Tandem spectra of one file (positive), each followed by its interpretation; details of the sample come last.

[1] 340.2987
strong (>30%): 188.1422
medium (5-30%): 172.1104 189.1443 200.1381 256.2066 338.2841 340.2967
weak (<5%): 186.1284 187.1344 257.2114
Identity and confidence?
Ranked ion formulas (unconfirmed): C24H38N+ 0.88. Assuming C24H38N+: fragments: 256.2066 C18H26N+, 188.1422 C13H18N+, 186.1284 C13H16N+, 172.1104 C12H14N+. Retention time: 6.9 min.

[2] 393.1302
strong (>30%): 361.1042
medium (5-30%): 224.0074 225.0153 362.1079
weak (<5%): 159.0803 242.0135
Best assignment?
Losses from the precursor: CH4O to 361.1042. Ranked ion formulas (unconfirmed): C21H22NaO6+ 0.39; C18H21N2O8+ 0.12. Retention time: 6.5 min.

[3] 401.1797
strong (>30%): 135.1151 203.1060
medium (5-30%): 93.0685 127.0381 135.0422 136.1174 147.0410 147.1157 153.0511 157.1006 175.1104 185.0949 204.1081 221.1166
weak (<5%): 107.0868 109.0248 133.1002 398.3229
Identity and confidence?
Losses from the precursor: C6H12O6 to 221.1166. Fragments with one fitting formula: 157.1006 C12H13+. Retention time: 5.9 min.

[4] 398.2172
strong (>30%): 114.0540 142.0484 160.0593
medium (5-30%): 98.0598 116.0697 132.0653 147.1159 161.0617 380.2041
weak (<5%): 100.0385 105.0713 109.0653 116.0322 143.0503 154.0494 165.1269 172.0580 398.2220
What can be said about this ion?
Best ion formula, uncertain: C20H32NO7+. This scan alone may not settle the call. (p = 0.73). Retention time: 5.6 min.
Peak assignments: 380.2041 = C20H30NO6+ loss of H2O; 160.0593 = C6H10NO4+; 154.0494 = C7H8NO3+; 147.1159 = C11H15+; 142.0484 = C6H8NO3+; 132.0653 = C5H10NO3+; 116.0697 = C5H10NO2+; 116.0322 = C4H6NO3+; 114.0540 = C5H8NO2+; 109.0653 = C7H9O+; 98.0598 = C5H8NO+

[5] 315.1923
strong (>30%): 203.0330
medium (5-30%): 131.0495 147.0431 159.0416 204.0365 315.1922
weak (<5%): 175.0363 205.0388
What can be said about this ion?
Best ion formula, uncertain: C20H27O3+. This scan alone may not settle the call. Some main peaks are unassigned, so the spectrum may be mixed. Retention time: 6.5 min.

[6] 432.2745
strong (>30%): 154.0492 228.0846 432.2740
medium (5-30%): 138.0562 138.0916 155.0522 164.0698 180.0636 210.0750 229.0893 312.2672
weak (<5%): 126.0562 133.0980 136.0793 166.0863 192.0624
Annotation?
Ranked ion formulas (unconfirmed): C22H42NO5S+ 0.11. Retention time: 6.8 min.

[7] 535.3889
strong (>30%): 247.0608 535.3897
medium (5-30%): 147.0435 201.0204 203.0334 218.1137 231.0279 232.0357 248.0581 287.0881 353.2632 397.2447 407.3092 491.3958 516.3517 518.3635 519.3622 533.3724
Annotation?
Losses from the precursor: NH3 to 518.3635, CO2 to 491.3958. Retention time: 7.3 min.

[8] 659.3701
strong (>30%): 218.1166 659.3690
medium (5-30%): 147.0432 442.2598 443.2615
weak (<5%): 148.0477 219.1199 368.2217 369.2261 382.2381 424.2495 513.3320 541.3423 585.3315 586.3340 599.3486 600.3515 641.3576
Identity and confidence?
Ranked ion formulas (unconfirmed): C39H51N2O7+ 0.14. Retention time: 5.8 min.

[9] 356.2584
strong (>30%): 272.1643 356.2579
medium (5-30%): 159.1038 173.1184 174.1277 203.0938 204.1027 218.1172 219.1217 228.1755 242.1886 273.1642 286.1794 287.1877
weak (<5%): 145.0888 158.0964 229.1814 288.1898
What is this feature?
Ranked ion formulas (unconfirmed): C23H34NO2+ 0.71. If right, neutral C23H33NO2, [M+H]+. Assuming C23H34NO2+: main product ions: 286.1794 C18H24NO2+, 272.1643 C17H22NO2+, 242.1886 C17H24N+, 228.1755 C16H22N+, 218.1172 C13H16NO2+, 204.1027 C12H14NO2+, 174.1277 C12H16N+, 158.0964 C11H12N+. Retention time: 6.0 min.

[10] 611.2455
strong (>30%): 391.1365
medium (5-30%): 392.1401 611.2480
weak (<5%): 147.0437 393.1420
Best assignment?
Best ion formula, uncertain: C31H40NaO11+. This ion alone may not settle the call. (p = 0.82). Retention time: 6.2 min.

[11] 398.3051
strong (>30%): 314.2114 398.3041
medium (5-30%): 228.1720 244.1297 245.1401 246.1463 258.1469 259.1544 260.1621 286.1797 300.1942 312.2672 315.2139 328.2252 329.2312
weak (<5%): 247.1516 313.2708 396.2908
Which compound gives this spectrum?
Ranked ion formulas (unconfirmed): C26H40NO2+ 0.71. Assuming C26H40NO2+: fragment formulas: 328.2252 C21H30NO2+, 314.2114 C20H28NO2+, 312.2672 C22H34N+, 300.1942 C19H26NO2+, 286.1797 C18H24NO2+, 260.1621 C16H22NO2+, 258.1469 C16H20NO2+, 246.1463 C15H20NO2+, 244.1297 C15H18NO2+, 228.1720 C16H22N+. Retention time: 6.6 min.

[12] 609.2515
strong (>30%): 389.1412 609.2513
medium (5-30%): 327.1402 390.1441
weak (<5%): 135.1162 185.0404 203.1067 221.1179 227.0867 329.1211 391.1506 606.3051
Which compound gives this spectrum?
Best ion formula, uncertain: C28H42NaO13+. This ion alone may not settle the call. (p = 0.82). Retention time: 5.7 min.
Peak assignments: 609.2513 = C28H42NaO13+ (precursor); 135.1162 = C10H15+

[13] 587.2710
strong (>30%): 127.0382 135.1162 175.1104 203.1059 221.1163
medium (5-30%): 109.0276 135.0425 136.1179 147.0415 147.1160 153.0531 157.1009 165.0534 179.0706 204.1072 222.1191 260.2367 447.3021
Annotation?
Best ion formula, uncertain: C28H43O13+. (p = 0.83). Retention time: 5.7 min.
Peak assignments: 221.1163 = C13H17O3+; 203.1059 = C13H15O2+; 179.0706 = C10H11O3+; 175.1104 = C12H15O+; 165.0534 = C9H9O3+; 157.1009 = C12H13+; 153.0531 = C8H9O3+; 147.1160 = C11H15+; 135.1162 = C10H15+; 135.0425 = C8H7O2+; 127.0382 = C6H7O3+; 109.0276 = C6H5O2+

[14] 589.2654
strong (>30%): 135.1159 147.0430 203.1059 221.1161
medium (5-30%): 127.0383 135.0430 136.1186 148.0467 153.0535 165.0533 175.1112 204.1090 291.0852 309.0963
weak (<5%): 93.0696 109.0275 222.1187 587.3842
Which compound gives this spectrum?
Best ion formula, uncertain: C31H41O11+. (p = 0.84). Retention time: 6.2 min.
Peak assignments: 309.0963 = C15H17O7+; 291.0852 = C15H15O6+; 221.1161 = C13H17O3+; 203.1059 = C13H15O2+; 175.1112 = C12H15O+; 165.0533 = C9H9O3+; 153.0535 = C8H9O3+; 147.0430 = C9H7O2+; 135.1159 = C10H15+; 135.0430 = C8H7O2+; 127.0383 = C6H7O3+; 109.0275 = C6H5O2+; 93.0696 = C7H9+

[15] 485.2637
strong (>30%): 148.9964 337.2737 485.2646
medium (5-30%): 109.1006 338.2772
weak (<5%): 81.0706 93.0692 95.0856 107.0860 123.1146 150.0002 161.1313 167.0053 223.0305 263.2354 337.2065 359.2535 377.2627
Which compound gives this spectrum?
[M+Na]+ of C23H43O7P; a weak lead is CCCCCC=CCC=CCCCCCCCC(=O)OCC(O)COP(=O)(O)OCC or something close to it. Likely class: Glycerophospholipids. (p = 0.52). Retention time: 7.4 min.
Peak assignments: 485.2646 = C23H43NaO7P+ (precursor); 377.2627 = C21H38NaO4+ loss of C2H5O3P; 337.2737 = C21H37O3+ loss of C2H6NaO4P; 148.9964 = C2H7NaO4P+; 109.1006 = C8H13+; 107.0860 = C8H11+
Chance of each structure for C23H43O7P [M+Na]+: 0.35 CCCCCC=CCC=CCCCCCCCC(=O)OCC(O)COP(=O)(O)OCC; 0.07 CCCCCC=CCC=CCCCCCCCC(=O)OCC(O)COP(=O)(OC)OC (in silico); 0.58 other

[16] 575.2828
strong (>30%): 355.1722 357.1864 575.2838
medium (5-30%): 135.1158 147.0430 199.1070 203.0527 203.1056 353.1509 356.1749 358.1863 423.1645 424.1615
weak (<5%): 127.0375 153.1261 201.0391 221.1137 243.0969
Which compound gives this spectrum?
Best ion formula, uncertain: C29H44NaO10+. (p = 0.80). Retention time: 6.1 min.
Peak assignments: 575.2838 = C29H44NaO10+ (precursor); 243.0969 = C13H16NaO3+; 203.1056 = C13H15O2+; 199.1070 = C12H16NaO+; 153.1261 = C10H17O+; 147.0430 = C9H7O2+; 135.1158 = C10H15+

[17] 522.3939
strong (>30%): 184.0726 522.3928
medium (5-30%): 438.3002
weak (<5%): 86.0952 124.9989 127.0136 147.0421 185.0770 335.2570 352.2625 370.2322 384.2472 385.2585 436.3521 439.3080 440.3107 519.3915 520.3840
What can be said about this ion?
Ranked ion formulas (unconfirmed): C27H57NO6P+ 0.17. Retention time: 7.1 min.

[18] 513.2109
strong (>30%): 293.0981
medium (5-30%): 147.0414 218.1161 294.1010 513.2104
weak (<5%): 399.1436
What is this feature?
C26H34NaO9+; most likely C26H34O9 as [M+Na]+. No structure assigned. This scan alone may not settle the call. (p = 0.79). Retention time: 6.0 min.
Peak assignments: 513.2104 = C26H34NaO9+ (precursor); 147.0414 = C7H8NaO2+
Chance of each structure for C26H34O9 [M+Na]+: 0.45 COc1cc(CCC(CC(CCc2cc(OC)c(O)c(OC)c2)OC(C)=O)OC(C)=O)ccc1O; 0.55 other

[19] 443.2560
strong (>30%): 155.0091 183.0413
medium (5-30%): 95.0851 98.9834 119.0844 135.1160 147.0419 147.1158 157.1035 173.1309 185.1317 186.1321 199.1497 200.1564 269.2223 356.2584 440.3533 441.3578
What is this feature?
Fragments with one fitting formula: 95.0851 C7H11+. Ranked ion formulas (unconfirmed): C22H39N2O5S+ 0.17. Retention time: 7.1 min.

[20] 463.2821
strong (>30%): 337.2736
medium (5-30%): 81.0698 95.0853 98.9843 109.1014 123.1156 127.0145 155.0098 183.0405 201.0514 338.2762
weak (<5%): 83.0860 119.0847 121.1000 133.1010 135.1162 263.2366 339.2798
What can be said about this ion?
[M+H]+ of C23H43O7P; a weak lead is CCCCCC=CCC=CCCCCCCCC(=O)OCC(O)COP(=O)(O)OCC or something close to it. Likely class: Glycerophospholipids. (p = 0.53). Retention time: 7.4 min.
Peak assignments: 337.2736 = C21H37O3+ loss of C2H7O4P; 263.2366 = C18H31O+; 201.0514 = C5H14O6P+; 183.0405 = C5H12O5P+; 155.0098 = C3H8O5P+; 127.0145 = C2H8O4P+; 123.1156 = C9H15+; 109.1014 = C8H13+; 98.9843 = H4O4P+; 95.0853 = C7H11+; 81.0698 = C6H9+
Chance of each structure for C23H43O7P [M+H]+: 0.41 CCCCCC=CCC=CCCCCCCCC(=O)OCC(O)COP(=O)(O)OCC; 0.05 CCCCCC=CCC=CCCCCCCCC(=O)OC(CO)COP(=O)(O)OCC (in silico); 0.54 other

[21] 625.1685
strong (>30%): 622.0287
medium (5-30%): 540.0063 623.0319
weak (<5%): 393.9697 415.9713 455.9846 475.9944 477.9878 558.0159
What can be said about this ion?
Ion formula C28H33O16+; adduct and structure open. Some main peaks are unassigned, so the spectrum may be mixed. Retention time: 5.7 min.

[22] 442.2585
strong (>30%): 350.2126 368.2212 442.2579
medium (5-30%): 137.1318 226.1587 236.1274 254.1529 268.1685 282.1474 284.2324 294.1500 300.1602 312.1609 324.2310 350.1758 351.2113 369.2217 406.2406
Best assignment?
Best ion formula, uncertain: C26H36NO5+. (p = 0.54). Retention time: 5.7 min.
Peak assignments: 442.2579 = C26H36NO5+ (precursor); 368.2212 = C23H30NO3+ loss of C3H6O2; 351.2113 = C20H31O5+ loss of C6H5N; 350.2126 = C23H28NO2+ loss of C3H8O3; 324.2310 = C22H30NO+ loss of C4H6O4; 312.1609 = C19H22NO3+ loss of C7H14O2; 300.1602 = C18H22NO3+ loss of C8H14O2; 294.1500 = C19H20NO2+ loss of C7H16O3; 282.1474 = C18H20NO2+ loss of C8H16O3; 268.1685 = C18H22NO+ loss of C8H14O4; 254.1529 = C17H20NO+ loss of C9H16O4; 236.1274 = C13H18NO3+; 226.1587 = C16H20N+; 137.1318 = C10H17+
Chance of each structure for C26H35NO5 [M+H]+: 0.14 C=C1C2CC3C4N5CC6(C)CCCC47C(C2OC(=O)CC)C3(CC5(O)C67)C1OC(=O)CC; 0.86 other

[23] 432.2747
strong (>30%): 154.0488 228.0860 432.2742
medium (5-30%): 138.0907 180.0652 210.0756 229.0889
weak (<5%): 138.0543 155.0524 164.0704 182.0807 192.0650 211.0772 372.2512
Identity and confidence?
Ranked ion formulas (unconfirmed): C22H42NO5S+ 0.28. Retention time: 6.2 min.

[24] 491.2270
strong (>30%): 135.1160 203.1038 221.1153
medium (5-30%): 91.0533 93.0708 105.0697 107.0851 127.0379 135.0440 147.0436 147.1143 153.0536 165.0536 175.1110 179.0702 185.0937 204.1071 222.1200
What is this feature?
[M+H]+ of C26H34O9; best candidate, uncertain: COc1cc(CCC(CC(CCc2cc(OC)c(O)c(OC)c2)OC(C)=O)OC(C)=O)ccc1O. This scan alone may not settle the call. (p = 0.57). Retention time: 6.0 min.
Peak assignments: 221.1153 = C13H17O3+; 203.1038 = C13H15O2+; 185.0937 = C13H13O+; 179.0702 = C10H11O3+; 175.1110 = C12H15O+; 165.0536 = C9H9O3+; 153.0536 = C8H9O3+; 147.0436 = C9H7O2+; 135.1160 = C10H15+; 135.0440 = C8H7O2+; 127.0379 = C6H7O3+; 107.0851 = C8H11+; 105.0697 = C8H9+; 93.0708 = C7H9+; 91.0533 = C7H7+
Chance of each structure for C26H34O9 [M+H]+: 0.57 COc1cc(CCC(CC(CCc2cc(OC)c(O)c(OC)c2)OC(C)=O)OC(C)=O)ccc1O; 0.43 other

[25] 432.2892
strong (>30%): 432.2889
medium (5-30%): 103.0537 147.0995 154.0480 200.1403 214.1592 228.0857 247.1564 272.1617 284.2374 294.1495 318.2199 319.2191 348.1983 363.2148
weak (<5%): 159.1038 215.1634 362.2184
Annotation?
Ranked ion formulas (unconfirmed): C21H42N3O4S+ 0.10. Retention time: 6.7 min.

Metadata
Source given for the study: food metagenome
Acquired on: maXis
Preparation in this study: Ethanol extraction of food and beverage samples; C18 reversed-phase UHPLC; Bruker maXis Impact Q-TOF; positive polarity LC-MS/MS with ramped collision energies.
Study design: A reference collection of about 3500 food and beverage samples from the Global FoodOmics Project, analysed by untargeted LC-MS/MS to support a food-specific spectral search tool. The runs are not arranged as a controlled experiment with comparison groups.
Material: food and beverage
Extract: ethanol
Method: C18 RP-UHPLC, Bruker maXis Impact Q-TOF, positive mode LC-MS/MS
Study: Global Foodomics dataset 3500
Accession: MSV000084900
